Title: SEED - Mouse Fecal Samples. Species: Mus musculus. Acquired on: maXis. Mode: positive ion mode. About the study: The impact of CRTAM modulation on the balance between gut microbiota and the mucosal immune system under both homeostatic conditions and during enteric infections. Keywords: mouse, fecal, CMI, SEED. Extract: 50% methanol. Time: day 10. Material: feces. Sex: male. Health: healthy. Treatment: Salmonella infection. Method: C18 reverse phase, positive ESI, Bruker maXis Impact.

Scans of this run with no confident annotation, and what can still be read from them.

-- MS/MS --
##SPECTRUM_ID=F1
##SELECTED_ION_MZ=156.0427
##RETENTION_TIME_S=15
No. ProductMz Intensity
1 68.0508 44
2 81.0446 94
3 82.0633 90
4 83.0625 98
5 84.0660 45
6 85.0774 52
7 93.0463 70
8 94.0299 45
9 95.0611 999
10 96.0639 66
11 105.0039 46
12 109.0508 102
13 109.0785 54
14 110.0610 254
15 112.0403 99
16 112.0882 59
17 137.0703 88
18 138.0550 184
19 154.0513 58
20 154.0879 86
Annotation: Fragments with one fitting formula: 112.0403 C5H6NO2+. Formula: undetermined. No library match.

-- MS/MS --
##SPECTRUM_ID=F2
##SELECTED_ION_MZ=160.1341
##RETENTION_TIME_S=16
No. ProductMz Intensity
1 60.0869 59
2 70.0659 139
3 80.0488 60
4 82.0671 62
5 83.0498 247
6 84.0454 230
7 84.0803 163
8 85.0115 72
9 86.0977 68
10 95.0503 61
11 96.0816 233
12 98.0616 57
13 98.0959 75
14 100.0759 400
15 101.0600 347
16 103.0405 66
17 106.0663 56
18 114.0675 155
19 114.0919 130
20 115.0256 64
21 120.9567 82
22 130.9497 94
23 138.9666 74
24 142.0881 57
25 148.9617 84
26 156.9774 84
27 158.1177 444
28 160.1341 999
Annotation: The ion is C8H18NO2+.
Peaks: 70.0659 = C4H8N+; 80.0488 = C5H6N+; 83.0498 = C5H7O+; 84.0454 = C4H6NO+; 84.0803 = C5H10N+; 86.0977 = C5H12N+; 96.0816 = C6H10N+; 98.0616 = C5H8NO+; 98.0959 = C6H12N+; 100.0759 = C5H10NO+; 101.0600 = C5H9O2+; 114.0919 = C6H12NO+; 160.1341 = C8H18NO2+ precursor

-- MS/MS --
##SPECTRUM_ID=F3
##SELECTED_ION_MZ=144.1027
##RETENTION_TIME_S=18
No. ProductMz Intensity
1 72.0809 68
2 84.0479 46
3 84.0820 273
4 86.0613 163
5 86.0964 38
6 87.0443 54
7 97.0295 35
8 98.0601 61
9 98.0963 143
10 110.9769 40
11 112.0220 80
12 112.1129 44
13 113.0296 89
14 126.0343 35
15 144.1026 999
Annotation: Ion formula probably C7H14NO2+.
Peaks: 72.0809 = C4H10N+; 84.0820 = C5H10N+; 86.0613 = C4H8NO+; 86.0964 = C5H12N+; 87.0443 = C4H7O2+; 98.0601 = C5H8NO+; 98.0963 = C6H12N+; 144.1026 = C7H14NO2+ precursor

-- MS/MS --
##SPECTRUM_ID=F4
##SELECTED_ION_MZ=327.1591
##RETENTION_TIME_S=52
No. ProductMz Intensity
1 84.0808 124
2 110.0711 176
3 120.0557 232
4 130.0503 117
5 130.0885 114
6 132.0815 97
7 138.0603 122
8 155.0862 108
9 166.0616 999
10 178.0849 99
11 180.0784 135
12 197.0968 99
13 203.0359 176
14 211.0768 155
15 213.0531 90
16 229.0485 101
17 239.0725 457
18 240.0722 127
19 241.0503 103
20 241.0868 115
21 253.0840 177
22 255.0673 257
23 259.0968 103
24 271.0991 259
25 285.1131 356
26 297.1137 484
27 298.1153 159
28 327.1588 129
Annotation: Mass differences fit C3H6 to 285.1131, C4H8 to 271.0991, C5H8 to 259.0968. Fragments with one fitting formula: 155.0862 C12H11+, 132.0815 C9H10N+, 84.0808 C5H10N+. Formula: undetermined. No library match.

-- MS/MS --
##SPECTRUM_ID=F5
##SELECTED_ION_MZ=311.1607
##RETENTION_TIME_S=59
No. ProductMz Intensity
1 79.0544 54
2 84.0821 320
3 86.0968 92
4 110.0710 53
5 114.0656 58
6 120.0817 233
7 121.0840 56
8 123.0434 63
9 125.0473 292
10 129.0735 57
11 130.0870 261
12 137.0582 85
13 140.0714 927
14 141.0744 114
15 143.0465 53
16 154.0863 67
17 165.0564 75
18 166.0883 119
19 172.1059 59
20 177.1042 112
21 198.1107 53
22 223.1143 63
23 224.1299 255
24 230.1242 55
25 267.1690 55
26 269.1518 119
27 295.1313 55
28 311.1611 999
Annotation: Ion C15H23N2O5+, likely [M+H]+ of C15H22N2O5; structure open. Class: Carboxylic acids and derivatives. This scan alone may not settle the call.
Peaks: 79.0544 = C6H7+; 84.0821 = C5H10N+; 86.0968 = C5H12N+; 120.0817 = C8H10N+; 123.0434 = C7H7O2+; 125.0473 = C6H7NO2+•; 130.0870 = C6H12NO2+; 140.0714 = C7H10NO2+; 143.0465 = C5H7N2O3+; 154.0863 = C8H12NO2+; 165.0564 = C9H9O3+; 177.1042 = C10H13N2O+; 224.1299 = C12H18NO3+; 269.1518 = C13H21N2O4+; 295.1313 = C14H19N2O5+; 311.1611 = C15H23N2O5+ precursor

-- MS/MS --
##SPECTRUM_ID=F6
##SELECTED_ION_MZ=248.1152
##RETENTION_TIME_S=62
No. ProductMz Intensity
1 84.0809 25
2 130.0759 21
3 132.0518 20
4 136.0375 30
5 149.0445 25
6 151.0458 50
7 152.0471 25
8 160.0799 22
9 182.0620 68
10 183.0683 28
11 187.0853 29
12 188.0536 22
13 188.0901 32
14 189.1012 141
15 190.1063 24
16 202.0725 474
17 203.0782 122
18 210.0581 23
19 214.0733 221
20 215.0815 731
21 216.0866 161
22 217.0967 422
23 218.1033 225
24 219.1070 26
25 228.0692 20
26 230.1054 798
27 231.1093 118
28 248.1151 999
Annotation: Ion formula probably C11H14N5O2+. This scan alone may not settle the call.
Structure candidates for C11H13N5O2 [M+H]+, most likely first: CC(CO)c1cn2c3nc[nH]c3c(=O)n(C)c2n1 (in silico) 0.11; none of these 0.89
Peaks: 189.1012 = C9H11N5+•; 202.0725 = C9H8N5O+; 214.0733 = C10H8N5O+; 215.0815 = C10H9N5O+•; 217.0967 = C10H11N5O+•; 218.1033 = C10H12N5O+; 230.1054 = C11H12N5O+; 248.1151 = C11H14N5O2+ precursor

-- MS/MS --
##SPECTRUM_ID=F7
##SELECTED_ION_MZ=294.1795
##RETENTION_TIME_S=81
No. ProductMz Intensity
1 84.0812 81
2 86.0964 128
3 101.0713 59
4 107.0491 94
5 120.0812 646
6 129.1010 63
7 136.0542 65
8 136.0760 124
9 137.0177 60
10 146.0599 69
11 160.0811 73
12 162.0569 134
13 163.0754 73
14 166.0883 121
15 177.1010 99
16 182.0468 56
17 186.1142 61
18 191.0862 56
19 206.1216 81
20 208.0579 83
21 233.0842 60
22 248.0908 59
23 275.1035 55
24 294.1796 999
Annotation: Fragments with one fitting formula: 120.0812 C8H10N+, 101.0713 C4H9N2O+, 86.0964 C5H12N+, 84.0812 C5H10N+. Formula: undetermined. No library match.

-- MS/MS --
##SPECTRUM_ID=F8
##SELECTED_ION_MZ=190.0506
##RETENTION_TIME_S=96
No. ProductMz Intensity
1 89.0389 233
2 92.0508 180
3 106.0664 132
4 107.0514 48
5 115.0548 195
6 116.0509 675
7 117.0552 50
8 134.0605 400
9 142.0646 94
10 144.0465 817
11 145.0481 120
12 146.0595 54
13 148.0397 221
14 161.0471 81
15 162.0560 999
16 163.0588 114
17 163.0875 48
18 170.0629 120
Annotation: Reads as metal adduct ion.
